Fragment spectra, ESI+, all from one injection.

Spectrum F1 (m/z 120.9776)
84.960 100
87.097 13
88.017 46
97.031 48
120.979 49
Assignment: Likely inorganic or metal-containing ion. Estimated probability 0.80. Elutes at 1.6 min.

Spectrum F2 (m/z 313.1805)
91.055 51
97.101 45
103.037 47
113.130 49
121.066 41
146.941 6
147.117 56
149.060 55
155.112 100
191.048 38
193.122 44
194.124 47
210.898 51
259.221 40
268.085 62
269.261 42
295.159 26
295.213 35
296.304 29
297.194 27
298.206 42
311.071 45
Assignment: Low-mass fragments fit 147.117 C11H15+, 97.101 C7H13+, 91.055 C7H7+. Often a marker: 91.055 (benzyl or tropylium); isomers are possible. Elutes at 6.0 min.

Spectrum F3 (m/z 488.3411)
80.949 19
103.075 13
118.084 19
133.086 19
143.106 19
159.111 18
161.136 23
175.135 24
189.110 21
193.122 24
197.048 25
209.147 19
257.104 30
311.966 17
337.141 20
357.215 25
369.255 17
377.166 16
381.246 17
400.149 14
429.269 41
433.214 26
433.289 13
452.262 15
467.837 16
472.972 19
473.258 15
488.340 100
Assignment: Losses from the precursor: C3H9N to 429.269. Elutes at 3.9 min.

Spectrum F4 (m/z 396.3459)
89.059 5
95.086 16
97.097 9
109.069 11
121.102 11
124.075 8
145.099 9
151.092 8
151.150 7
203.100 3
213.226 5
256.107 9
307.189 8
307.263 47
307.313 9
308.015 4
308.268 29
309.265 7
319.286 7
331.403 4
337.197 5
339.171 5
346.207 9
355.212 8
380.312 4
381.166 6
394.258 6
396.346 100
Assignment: Low-mass fragments fit 121.102 C9H13+, 95.086 C7H11+, 89.059 C4H9O2+. Elutes at 6.3 min.

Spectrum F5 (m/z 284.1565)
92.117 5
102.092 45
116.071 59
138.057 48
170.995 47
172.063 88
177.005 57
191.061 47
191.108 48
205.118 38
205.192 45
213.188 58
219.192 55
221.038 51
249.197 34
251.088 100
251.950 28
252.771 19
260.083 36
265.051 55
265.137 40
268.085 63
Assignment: Low-mass fragments fit 116.071 C5H10NO2+, 102.092 C5H12NO+. Elutes at 2.6 min.

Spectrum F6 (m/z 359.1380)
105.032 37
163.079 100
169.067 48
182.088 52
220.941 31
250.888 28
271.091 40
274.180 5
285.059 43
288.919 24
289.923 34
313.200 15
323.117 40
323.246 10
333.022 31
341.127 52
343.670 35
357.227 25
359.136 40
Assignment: Losses from the precursor: H2O to 341.127, 2 H2O to 323.117. Elutes at 5.5 min.

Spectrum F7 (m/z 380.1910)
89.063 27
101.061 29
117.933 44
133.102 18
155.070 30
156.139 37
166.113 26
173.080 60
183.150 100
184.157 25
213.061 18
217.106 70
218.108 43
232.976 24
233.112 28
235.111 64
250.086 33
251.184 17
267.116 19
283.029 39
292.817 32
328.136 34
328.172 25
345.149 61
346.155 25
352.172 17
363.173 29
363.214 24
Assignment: Low-mass fragments fit 133.102 C10H13+, 101.061 C5H9O2+. Elutes at 3.4 min.

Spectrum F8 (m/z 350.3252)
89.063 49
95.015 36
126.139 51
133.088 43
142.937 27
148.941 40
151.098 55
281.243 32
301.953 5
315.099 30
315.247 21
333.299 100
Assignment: Likely 2-[2-(2-tridecoxyethoxy)ethoxy]ethanol, CCCCCCCCCCCCCOCCOCCOCCO or a close isomer (C19H40O4, [M+NH4]+). Some main peaks are unassigned, so the spectrum may be mixed. Elutes at 6.7 min.

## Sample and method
Organism or sample type: Homo sapiens
Mass spectrometer: maXis
Treatment: personal products resumed
Material: skin swab, Armpit
Time: week 9
Method: C18 positive ESI, maXis Q-TOF
Clinical group: healthy
Dataset: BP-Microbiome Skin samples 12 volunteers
